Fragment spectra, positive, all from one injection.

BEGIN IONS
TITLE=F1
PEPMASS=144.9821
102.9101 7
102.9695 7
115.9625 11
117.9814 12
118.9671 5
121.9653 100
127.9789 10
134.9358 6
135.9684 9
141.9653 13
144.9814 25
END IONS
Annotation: Reads as inorganic or metal-containing ion. This scan alone may not settle the call. (p = 0.63). Eluted at 9.8 min.

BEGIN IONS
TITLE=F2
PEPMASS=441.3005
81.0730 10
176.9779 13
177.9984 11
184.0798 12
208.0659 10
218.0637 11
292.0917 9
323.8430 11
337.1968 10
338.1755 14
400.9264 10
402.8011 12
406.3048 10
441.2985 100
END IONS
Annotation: Best ion formula, uncertain: C26H42NaO4+. Another ion of the same compound would help confirm this. Eluted at 10.1 min.

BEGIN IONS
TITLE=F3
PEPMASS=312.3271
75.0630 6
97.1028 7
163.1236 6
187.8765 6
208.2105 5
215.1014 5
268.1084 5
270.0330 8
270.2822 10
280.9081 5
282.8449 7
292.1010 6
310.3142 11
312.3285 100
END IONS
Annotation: Neutral losses: C3H6 to 270.2822. Best ion formula, uncertain: C20H42NO+. This scan alone may not settle the call. Eluted at 10.2 min.

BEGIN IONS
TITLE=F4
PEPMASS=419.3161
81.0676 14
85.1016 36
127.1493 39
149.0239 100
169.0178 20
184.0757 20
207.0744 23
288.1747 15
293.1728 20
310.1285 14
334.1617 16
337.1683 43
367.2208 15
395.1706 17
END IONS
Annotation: Fragments: 149.0239 C8H5O3+, 127.1493 C9H19+, 85.1016 C6H13+. Best ion formula, uncertain: C26H43O4+. Some main peaks are unassigned, so the spectrum may be mixed. Eluted at 10.3 min.

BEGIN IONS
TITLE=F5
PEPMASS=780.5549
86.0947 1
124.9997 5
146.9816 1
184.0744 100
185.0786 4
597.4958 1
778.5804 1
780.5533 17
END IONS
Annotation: Best ion formula, uncertain: C42H80NNaO8P+. Another ion of the same compound would help confirm this. (p = 0.78). Eluted at 10.4 min.

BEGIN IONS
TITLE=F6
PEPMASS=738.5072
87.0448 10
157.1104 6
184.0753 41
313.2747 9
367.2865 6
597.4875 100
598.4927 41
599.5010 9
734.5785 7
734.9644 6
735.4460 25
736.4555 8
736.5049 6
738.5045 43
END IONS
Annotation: Neutral losses: C2H8NO4P to 597.4875. Main product ions: 313.2747 C19H37O3+, 87.0448 C4H7O2+. Best ion formula, uncertain: C41H73NO8P+. Eluted at 10.4 min.

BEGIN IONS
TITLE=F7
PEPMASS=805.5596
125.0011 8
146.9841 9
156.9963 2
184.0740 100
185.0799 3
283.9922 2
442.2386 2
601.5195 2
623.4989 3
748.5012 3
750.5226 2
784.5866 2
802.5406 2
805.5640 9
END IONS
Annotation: Likely the lipid PC 38:7 (C46H78NO8P, [M+H]+). What was isolated is the M+1 isotope of that ion. (p = 0.71). Eluted at 10.6 min.

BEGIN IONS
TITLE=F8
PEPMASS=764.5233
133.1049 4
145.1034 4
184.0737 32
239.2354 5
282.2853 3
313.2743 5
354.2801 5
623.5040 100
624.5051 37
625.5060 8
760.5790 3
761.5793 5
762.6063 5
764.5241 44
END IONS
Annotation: Neutral losses: C2H8NO4P to 623.5040. Fragments: 313.2743 C19H37O3+, 184.0737 C5H15NO4P+. The ion is C43H75NO8P+. Eluted at 10.8 min.

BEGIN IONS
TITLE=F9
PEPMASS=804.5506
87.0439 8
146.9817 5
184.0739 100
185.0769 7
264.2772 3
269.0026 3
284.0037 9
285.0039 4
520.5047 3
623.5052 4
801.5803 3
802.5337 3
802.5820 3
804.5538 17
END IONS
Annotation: Fragment formulas: 184.0739 C5H15NO4P+, 87.0439 C4H7O2+. C46H79NO8P+; most likely C46H78NO8P as [M+H]+. No structure assigned. (p = 0.75). Eluted at 10.8 min.

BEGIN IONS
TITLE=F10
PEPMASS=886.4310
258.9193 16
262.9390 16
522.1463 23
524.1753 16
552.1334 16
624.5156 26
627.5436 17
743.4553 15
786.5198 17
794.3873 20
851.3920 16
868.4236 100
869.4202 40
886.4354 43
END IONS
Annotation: Neutral losses: H2O to 868.4236, H2O + NH3 to 851.3920. Formula: undetermined. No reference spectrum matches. Eluted at 10.9 min.

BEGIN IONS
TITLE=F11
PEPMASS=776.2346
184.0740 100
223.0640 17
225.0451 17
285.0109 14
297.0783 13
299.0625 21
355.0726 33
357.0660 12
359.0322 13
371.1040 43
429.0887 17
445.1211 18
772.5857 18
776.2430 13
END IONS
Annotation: Reads as siloxane background ion. (p = 0.95). Eluted at 11.0 min.

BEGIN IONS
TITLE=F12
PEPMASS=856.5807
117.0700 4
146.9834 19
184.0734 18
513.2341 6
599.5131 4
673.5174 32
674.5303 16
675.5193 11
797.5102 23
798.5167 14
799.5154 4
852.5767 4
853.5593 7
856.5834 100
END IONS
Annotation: Neutral losses: C3H9N to 797.5102. Assigned ions: 797.5102 C45H75NaO8P+, 599.5131 C34H73NaO4P+, 117.0700 C9H9+. A weak lead: PC 40:6, C48H84NO8P, [M+Na]+. (p = 0.51). Eluted at 11.0 min.

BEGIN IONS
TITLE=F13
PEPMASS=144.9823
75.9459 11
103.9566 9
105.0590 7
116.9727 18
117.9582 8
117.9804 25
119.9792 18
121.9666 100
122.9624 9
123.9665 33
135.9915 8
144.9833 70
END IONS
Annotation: Best ion formula, uncertain: C5H2N2NaS+. This scan alone may not settle the call. Some main peaks are unassigned, so the spectrum may be mixed. Eluted at 11.0 min.

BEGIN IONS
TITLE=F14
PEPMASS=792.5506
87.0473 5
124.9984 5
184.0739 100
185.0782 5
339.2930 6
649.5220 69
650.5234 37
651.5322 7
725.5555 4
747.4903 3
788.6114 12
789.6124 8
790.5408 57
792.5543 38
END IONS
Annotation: Best ion formula, uncertain: C45H79NO8P+. Class: Glycerophospholipids. This scan alone may not settle the call. (p = 0.82). Eluted at 11.1 min.

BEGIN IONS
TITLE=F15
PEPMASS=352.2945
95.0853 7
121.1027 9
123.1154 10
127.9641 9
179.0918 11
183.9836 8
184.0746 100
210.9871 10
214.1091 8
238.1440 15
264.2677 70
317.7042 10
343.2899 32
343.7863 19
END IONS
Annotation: Formula: undetermined. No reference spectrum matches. Eluted at 11.2 min.

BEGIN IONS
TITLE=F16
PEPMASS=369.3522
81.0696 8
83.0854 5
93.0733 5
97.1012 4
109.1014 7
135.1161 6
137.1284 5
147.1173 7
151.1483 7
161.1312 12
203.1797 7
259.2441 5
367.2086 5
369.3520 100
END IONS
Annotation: Assigned ions: 203.1797 C15H23+, 151.1483 C11H19+, 147.1173 C11H15+, 135.1161 C10H15+, 109.1014 C8H13+, 81.0696 C6H9+. Best ion formula, uncertain: C27H45+. (p = 0.86). Eluted at 11.4 min.
Possible structures for C27H46O [M+H-H2O]+ (probability): Cholesterol, CC(C)CCCC(C)C1CCC2C3CC=C4CC(O)CCC4(C)C3CCC12C (0.10); other (0.90)

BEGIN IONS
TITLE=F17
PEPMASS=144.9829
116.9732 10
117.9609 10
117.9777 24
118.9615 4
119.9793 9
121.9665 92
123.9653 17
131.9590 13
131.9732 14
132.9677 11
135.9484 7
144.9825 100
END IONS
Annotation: Reads as inorganic or metal-containing ion. (p = 0.80). Eluted at 11.5 min.

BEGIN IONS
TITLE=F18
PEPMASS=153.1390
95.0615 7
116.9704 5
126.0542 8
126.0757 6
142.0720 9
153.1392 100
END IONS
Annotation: Best ion formula, uncertain: C9H17N2+. This scan alone may not settle the call. Eluted at 11.6 min.

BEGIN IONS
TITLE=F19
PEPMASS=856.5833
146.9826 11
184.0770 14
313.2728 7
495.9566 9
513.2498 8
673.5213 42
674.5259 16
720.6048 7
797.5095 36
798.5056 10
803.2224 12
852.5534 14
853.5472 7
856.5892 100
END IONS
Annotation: Neutral losses: C3H9N to 797.5095. Fragment formulas: 798.5056 C44H74NNaO8P+, 797.5095 C45H75NaO8P+, 184.0770 C12H10NO+, 146.9826 C2H5NaO4P+. Likely the lipid PC 40:6 (C48H84NO8P, [M+Na]+). (p = 0.75). Eluted at 11.6 min.

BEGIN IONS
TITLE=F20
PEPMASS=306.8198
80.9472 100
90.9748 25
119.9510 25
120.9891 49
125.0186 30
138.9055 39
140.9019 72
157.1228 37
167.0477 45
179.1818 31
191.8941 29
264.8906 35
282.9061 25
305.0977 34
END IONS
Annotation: Reads as inorganic or metal-containing ion. This scan alone may not settle the call. (p = 0.78). Eluted at 12.4 min.

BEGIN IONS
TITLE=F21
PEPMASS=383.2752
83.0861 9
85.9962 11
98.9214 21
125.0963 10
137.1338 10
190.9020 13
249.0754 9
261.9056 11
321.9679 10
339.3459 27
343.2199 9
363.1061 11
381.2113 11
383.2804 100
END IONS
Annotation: Formula: undetermined. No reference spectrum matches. Eluted at 12.4 min.

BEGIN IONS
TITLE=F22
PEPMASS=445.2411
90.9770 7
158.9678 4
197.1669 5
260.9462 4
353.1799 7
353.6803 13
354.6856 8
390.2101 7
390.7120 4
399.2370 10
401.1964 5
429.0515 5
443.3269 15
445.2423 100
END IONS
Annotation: Neutral losses: CH2O2 to 399.2370. Formula: undetermined. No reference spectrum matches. Eluted at 13.0 min.

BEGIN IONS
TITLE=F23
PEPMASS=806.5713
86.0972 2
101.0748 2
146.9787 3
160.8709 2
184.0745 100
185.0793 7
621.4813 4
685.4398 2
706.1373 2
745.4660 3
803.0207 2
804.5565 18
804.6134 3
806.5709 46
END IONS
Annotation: A weak lead: PC 38:6, C46H80NO8P, [M+H]+. This scan alone may not settle the call. (p = 0.69). Eluted at 13.1 min.

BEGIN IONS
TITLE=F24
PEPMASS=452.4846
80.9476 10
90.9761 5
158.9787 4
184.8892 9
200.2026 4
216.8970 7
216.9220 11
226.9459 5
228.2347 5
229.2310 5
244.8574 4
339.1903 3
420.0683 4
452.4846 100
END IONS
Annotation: Best ion formula, uncertain: C30H62NO+. This scan alone may not settle the call. Eluted at 13.2 min.

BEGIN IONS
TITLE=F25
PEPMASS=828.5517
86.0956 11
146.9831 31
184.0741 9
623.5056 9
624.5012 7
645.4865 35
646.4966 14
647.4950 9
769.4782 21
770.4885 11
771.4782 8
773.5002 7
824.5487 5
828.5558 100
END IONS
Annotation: Neutral losses: C3H9N to 769.4782. Assigned ions: 769.4782 C43H71NaO8P+, 146.9831 C2H5NaO4P+. The ion is C46H80NNaO8P+. Class: Glycerophospholipids. (p = 0.98). Eluted at 13.2 min.

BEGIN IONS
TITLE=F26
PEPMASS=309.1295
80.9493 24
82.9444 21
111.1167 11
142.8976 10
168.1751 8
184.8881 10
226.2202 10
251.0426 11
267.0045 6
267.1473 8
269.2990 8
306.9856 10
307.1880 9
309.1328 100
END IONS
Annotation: Formula: undetermined. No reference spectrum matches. Eluted at 13.6 min.

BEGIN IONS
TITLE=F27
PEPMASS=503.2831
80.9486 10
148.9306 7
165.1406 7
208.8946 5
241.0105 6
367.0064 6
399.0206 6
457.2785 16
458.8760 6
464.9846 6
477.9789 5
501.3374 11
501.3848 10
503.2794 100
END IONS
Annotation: Neutral losses: CH2O2 to 457.2785. Formula: undetermined. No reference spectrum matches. Eluted at 13.8 min.

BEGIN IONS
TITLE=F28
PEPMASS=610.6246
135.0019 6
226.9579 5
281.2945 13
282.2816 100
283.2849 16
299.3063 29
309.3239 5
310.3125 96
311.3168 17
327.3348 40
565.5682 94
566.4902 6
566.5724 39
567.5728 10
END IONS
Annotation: Neutral losses: C2H7N to 565.5682. Formula candidates: C38H80N3O2+, score 0.42. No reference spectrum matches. Eluted at 14.1 min.

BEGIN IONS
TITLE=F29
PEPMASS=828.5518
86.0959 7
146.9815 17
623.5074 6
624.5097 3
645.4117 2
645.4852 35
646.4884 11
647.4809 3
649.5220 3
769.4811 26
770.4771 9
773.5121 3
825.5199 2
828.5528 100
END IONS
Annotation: Neutral losses: C3H9N to 769.4811. Fragment formulas: 770.4771 C42H70NNaO8P+, 769.4811 C43H71NaO8P+, 146.9815 C2H5NaO4P+. C46H80NNaO8P+; most likely C46H80NO8P as [M+Na]+. No structure assigned. (p = 0.84). Eluted at 14.4 min.

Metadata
Species: Mus musculus
MS platform: Bruker impact HD (Q-TOF)
Study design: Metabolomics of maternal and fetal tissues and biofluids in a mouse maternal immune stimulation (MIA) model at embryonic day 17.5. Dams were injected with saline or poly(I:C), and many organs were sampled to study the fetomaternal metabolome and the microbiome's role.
Preparation in this study: Tissue and biofluid extracts analysed by LC-MS/MS on a Bruker impact HD Q-TOF.
Material: serum
Treatment: poly(I:C) (maternal immune stimulation)
Time: embryonic day 17.5
Project: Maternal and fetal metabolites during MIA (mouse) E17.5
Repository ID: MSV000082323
